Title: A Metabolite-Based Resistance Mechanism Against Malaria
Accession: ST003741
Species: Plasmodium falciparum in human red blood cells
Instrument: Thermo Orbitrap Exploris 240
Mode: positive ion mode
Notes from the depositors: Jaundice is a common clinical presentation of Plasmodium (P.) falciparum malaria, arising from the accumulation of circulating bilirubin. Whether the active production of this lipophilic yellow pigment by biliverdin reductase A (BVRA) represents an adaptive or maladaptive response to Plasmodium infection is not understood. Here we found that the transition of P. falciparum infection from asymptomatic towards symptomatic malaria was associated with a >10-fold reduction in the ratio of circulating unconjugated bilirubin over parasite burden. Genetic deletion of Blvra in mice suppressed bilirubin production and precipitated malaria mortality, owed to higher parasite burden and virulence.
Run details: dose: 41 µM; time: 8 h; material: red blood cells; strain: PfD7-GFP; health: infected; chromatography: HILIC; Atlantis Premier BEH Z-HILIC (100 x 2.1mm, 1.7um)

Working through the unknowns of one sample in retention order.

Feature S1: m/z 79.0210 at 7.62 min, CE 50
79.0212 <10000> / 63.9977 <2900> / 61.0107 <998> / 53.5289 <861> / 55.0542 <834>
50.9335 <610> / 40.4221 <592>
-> [M+H]+ of C2H6OS; a weak lead is Dimethyl sulfoxide, C[S+](C)[O-] or something close to it. Confidence 0.65.
Peaks: 61.0107 = C2H5S+ (H2O lost); 79.0212 = C2H7OS+ precursor
Possible structures for C2H6OS [M+H]+ (probability): Dimethyl sulfoxide, C[S+](C)[O-] 0.33; 2-Mercaptoethanol, OCCS 0.19; CC[SH]=O 0.05; other 0.43

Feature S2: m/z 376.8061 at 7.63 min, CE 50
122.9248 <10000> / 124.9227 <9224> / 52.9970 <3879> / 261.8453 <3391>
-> Likely inorganic or metal-containing ion. Confidence 0.65.

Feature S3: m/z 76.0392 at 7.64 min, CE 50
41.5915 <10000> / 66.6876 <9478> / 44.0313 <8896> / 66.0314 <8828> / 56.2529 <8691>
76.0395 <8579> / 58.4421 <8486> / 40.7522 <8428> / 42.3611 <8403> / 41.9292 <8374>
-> Ion formula probably C2H6NO2+. A better scan would help confirm this. Much of the strong signal is not assigned to this ion.

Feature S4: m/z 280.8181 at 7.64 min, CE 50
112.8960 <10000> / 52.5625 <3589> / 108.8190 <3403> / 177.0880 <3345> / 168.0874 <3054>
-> Likely inorganic or metal-containing ion. A better scan would help confirm this. Confidence 0.78.

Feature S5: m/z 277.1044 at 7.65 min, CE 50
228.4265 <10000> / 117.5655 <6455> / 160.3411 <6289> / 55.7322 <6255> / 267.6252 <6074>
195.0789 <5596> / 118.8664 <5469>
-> Ion formula probably C10H22KO6+. This ion alone may not settle the call. Much of the strong signal is not assigned to this ion.

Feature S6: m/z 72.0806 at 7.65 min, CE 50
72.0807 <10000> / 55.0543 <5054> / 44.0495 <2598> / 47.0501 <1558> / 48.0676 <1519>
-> Ion C4H10N+, likely [M+H]+ of C4H9N; structure open. Confidence 0.85.
Peaks: 44.0495 = C2H6N+ (C2H4 lost); 55.0543 = C4H7+ (NH3 lost); 72.0807 = C4H10N+ precursor
Possible structures for C4H9N [M+H]+ (probability): Pyrrolidine, C1CCNC1 0.18; other 0.82

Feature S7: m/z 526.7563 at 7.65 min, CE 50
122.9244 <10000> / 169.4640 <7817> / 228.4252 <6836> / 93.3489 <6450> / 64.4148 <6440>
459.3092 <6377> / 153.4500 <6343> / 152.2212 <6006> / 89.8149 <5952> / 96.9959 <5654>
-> Likely inorganic or metal-containing ion. A better scan would help confirm this. Confidence 0.78.

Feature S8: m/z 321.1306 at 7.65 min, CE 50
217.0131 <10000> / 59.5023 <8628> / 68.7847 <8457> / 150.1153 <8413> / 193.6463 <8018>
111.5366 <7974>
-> Ion formula probably C12H26KO7+. This ion alone may not settle the call. Much of the strong signal is not assigned to this ion.
